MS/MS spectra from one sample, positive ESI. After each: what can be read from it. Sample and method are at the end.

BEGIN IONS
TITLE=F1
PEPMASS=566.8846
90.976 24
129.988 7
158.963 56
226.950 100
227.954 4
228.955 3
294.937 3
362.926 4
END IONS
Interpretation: Reads as inorganic or metal-containing ion. Estimated probability 0.80. Retention time: 11.4 min.

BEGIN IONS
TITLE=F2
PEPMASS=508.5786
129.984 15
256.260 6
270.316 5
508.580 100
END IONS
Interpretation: Tentative composition C35H74N+. A better scan would help confirm this. Retention time: 11.4 min.

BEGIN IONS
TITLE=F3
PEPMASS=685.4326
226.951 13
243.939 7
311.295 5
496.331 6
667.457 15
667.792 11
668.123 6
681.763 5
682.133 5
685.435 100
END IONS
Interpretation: Tentative composition C42H63NaO4P+. Another ion of the same compound would help confirm this. Retention time: 11.4 min.

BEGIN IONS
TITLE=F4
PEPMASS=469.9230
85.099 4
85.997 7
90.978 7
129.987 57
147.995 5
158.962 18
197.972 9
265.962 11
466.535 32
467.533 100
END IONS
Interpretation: Reads as inorganic or metal-containing ion. Estimated probability 0.80. Retention time: 11.5 min.

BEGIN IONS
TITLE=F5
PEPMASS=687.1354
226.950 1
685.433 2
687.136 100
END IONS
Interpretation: Reads as inorganic or metal-containing ion. A better scan would help confirm this. Estimated probability 0.78. Retention time: 11.6 min.

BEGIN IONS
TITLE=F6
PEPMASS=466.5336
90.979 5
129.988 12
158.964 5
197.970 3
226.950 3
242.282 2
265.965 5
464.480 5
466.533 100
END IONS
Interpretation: Reads as inorganic or metal-containing ion. Estimated probability 0.80. Retention time: 11.6 min.

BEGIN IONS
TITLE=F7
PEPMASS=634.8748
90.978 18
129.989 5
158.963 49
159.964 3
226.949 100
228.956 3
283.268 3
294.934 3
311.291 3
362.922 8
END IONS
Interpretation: Reads as inorganic or metal-containing ion. Estimated probability 0.80. Retention time: 11.6 min.

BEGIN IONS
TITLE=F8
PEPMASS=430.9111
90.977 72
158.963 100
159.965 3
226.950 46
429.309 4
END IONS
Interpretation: Reads as inorganic or metal-containing ion. Estimated probability 0.80. Retention time: 11.6 min.

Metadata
Organism: Mus musculus
Instrument: impact
Preparation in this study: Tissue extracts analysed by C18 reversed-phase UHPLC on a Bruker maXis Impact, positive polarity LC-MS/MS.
Material: uterus
Method: C18 RP-UHPLC positive maXis Impact
Treatment: Candida colonization
Repository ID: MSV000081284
